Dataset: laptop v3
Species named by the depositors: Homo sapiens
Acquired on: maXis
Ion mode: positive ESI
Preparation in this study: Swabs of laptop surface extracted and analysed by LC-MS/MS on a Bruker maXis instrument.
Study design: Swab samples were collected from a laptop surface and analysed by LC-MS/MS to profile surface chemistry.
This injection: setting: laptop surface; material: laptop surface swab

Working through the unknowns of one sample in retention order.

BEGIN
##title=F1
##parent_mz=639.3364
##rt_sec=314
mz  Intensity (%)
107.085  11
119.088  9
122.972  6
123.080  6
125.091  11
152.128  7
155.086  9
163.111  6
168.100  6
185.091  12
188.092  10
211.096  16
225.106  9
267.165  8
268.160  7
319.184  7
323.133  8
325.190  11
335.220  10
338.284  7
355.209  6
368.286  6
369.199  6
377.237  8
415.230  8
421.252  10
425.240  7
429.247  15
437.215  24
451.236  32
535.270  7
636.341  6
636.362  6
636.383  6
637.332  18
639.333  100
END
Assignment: Best ion formula, uncertain: C31H52NaO12+. This ion alone may not settle the call.

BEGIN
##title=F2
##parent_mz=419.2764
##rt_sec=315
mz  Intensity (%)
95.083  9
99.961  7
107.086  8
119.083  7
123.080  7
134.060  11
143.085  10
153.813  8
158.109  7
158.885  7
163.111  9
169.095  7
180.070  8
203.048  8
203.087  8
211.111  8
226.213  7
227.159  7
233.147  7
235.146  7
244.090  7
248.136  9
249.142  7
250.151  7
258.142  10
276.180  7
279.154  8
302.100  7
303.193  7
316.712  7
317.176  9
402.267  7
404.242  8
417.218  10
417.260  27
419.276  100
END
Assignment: Best ion formula, uncertain: C25H39O5+. A better scan would help confirm this.

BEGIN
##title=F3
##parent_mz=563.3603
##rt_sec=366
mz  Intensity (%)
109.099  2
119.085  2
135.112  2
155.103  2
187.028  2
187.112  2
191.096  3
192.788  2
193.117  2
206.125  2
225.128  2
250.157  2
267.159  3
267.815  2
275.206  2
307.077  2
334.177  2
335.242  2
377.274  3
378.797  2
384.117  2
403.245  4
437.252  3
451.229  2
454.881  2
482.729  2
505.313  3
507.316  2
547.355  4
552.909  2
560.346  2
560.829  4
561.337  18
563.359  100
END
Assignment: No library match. Formula: undetermined. Low-mass fragments fit 135.112 C5H15N2O2+, 119.085 C9H11+.

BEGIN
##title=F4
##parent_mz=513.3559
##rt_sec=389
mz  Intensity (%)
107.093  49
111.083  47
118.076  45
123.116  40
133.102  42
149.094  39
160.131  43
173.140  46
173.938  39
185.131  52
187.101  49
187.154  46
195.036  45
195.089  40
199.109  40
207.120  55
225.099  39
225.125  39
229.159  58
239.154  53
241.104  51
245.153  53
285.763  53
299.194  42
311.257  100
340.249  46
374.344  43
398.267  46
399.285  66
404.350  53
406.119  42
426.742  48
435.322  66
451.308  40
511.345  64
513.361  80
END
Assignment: Best ion formula, uncertain: C32H49O5+. A better scan would help confirm this. Much of the strong signal is not assigned to this ion.

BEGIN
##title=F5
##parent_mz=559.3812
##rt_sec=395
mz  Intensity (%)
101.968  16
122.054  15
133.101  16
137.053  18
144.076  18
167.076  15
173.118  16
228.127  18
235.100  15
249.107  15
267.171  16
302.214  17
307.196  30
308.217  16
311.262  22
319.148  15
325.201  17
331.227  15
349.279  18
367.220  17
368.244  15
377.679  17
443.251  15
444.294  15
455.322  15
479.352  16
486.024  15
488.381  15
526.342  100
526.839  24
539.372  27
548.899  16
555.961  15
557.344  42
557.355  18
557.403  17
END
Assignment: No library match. Formula: undetermined. Low-mass fragments fit 173.118 C9H17O3+, 144.076 C5H10N3O2+, 133.101 C10H13+.

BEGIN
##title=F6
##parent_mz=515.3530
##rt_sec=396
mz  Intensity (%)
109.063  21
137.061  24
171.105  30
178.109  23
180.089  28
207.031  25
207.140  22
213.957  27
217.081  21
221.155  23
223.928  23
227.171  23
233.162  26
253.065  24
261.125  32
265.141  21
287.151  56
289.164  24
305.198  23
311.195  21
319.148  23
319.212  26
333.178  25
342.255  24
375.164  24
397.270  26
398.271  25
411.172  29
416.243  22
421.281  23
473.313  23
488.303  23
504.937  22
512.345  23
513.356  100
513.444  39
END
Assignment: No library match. Formula: undetermined. Low-mass fragments fit 137.061 C8H9O2+.

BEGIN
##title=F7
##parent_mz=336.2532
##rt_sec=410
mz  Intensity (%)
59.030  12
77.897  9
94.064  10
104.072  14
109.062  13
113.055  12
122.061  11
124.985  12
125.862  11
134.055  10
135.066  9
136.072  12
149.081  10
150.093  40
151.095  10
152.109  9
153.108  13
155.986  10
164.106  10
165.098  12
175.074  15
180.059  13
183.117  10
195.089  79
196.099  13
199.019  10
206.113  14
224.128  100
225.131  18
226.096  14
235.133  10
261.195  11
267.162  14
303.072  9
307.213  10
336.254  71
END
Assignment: Ion C20H34NO3+, likely [M+H]+ of C20H33NO3; structure open.

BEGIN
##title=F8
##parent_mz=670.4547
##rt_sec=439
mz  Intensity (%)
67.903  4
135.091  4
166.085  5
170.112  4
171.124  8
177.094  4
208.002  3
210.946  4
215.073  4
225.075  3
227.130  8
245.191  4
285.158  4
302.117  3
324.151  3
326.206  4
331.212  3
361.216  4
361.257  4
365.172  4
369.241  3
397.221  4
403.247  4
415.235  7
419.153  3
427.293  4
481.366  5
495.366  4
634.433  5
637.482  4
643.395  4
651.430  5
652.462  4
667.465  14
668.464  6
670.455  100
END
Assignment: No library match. Formula: undetermined. Mass differences fit 2 H2O to 634.433. Low-mass fragments fit 171.124 C7H15N4O+, 135.091 C8H11N2+.

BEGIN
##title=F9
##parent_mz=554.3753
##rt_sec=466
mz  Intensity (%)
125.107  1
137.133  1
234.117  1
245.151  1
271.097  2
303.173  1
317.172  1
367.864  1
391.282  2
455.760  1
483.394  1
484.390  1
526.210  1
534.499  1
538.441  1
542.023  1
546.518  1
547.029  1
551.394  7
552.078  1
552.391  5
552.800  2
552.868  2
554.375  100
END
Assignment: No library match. Formula: undetermined. Low-mass fragments fit 137.133 C10H17+, 125.107 C7H13N2+.

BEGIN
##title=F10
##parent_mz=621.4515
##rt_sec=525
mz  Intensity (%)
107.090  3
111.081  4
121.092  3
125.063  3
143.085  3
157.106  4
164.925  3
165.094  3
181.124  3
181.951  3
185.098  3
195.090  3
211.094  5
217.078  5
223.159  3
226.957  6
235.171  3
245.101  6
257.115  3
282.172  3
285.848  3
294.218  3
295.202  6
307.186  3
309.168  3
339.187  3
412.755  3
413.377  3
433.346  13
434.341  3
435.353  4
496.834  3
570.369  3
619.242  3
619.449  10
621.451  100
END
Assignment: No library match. Formula: undetermined. Low-mass fragments fit 143.085 C11H11+, 111.081 C7H11O+.
